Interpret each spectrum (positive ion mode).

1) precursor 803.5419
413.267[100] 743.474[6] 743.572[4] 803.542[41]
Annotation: Best ion formula, uncertain: C48H76NaO8+. Class: Steroids and steroid derivatives. It comes off at 474 s.

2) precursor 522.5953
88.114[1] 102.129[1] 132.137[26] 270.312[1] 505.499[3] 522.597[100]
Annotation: Best ion formula, uncertain: C36H76N+. It comes off at 452 s.

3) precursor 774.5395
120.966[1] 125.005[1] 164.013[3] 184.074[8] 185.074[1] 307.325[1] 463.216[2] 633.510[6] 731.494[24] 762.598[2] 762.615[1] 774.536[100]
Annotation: Composition C43H78NNaO7P+; not identified further. This ion alone may not settle the call. It comes off at 435 s.

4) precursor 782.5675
146.982[1](C2H5NaO4P+) 577.520[3] 599.499[10] 723.493[14](C39H73NaO8P+ loss of C3H9N) 782.566[100](C42H82NNaO8P+ (precursor))
Annotation: Likely the lipid PC 34:1 (C42H82NO8P, [M+Na]+). It comes off at 412 s.

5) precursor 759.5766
86.061[9](C4H8NO+) 100.113[17](C6H14N+) 184.073[100](C5H15NO4P+) 185.074[18] 369.186[15](C26H25O2+) 519.498[9] 531.481[22] 559.502[45] 742.550[26](C45H77NO5P+ loss of NH3)
Annotation: A weak lead: SM 40:6;O2, C45H81N2O6P, [M+H-H2O]+. It comes off at 341 s.

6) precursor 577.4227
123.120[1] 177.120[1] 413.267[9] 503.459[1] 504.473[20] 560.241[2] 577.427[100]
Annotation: Composition C33H62KO5+; not identified further. This ion alone may not settle the call. It comes off at 415 s.

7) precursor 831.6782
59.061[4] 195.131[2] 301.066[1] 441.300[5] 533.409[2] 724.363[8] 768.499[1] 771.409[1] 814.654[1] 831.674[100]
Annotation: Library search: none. No formula scored well. Neutral losses: NH3 to 814.654. Small ions: 59.061 C2H7N2+. It comes off at 492 s.

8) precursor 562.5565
88.114[46] 264.269[100](C18H34N+) 527.480[10] 544.529[5] 562.553[96](C37H72NO2+ (precursor))
Annotation: Best ion formula, uncertain: C37H72NO2+. This ion alone may not settle the call. It comes off at 462 s.

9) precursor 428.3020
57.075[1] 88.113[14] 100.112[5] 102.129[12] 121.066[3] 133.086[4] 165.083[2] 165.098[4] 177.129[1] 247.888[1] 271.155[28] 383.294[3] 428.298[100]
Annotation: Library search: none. No formula scored well. Small ions: 121.066 C8H9O+, 102.129 C6H16N+, 100.112 C6H14N+. It comes off at 483 s.

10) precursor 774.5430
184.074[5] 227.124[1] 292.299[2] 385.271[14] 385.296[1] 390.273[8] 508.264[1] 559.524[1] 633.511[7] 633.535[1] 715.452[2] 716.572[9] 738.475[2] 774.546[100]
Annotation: Composition C45H77NO7P+; not identified further. It comes off at 400 s.

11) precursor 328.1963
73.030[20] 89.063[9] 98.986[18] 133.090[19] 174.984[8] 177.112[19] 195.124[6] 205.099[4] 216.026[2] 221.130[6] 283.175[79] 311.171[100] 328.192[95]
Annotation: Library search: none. Candidate ion formulas, none certain: C13H30NO8+, score 0.63. Top candidate: [M+NH4]+ of C13H26O8. If C13H30NO8+: fragments: 311.171 C13H27O8+, 283.175 C12H27O7+, 195.124 C8H19O5+, 177.112 C8H17O4+, 73.030 C3H5O2+. Neutral losses: NH3 to 311.171, CH3NO to 283.175. It comes off at 401 s.

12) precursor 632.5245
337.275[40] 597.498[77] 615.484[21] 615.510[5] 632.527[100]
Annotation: Composition C39H70NO5+; not identified further. It comes off at 416 s.

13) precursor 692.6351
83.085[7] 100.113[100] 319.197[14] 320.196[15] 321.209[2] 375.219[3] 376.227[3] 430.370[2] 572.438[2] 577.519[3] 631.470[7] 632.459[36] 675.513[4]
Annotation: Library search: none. No formula scored well. Small ions: 100.113 C6H14N+, 83.085 C6H11+. It comes off at 453 s.

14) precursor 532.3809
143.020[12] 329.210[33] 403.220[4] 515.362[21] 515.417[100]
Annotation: Best ion formula, uncertain: C28H54NO8+. It comes off at 474 s.

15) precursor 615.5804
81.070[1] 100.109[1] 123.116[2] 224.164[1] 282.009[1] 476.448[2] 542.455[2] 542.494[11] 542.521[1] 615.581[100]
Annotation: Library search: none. Candidate ion formulas, none certain: C40H75N2O2+, score 0.62. If C40H75N2O2+: main product ions: 542.494 C36H64NO2+, 476.448 C31H58NO2+, 224.164 C13H22NO2+, 123.116 C9H15+, 81.070 C6H9+. It comes off at 470 s.

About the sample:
Sample origin: Homo sapiens
Study design: Study of how chronic exercise training and an acute exercise session affect metabolic risk factors and adipose tissue in overweight adults. Adipose tissue was sampled before and one hour after a 1 h exercise session. Pooled plasma, lipid standards and experiment pools serve as controls.
This injection: treatment: one hour after acute exercise; method: QTOF positive mode; material: subcutaneous adipose tissue
Title: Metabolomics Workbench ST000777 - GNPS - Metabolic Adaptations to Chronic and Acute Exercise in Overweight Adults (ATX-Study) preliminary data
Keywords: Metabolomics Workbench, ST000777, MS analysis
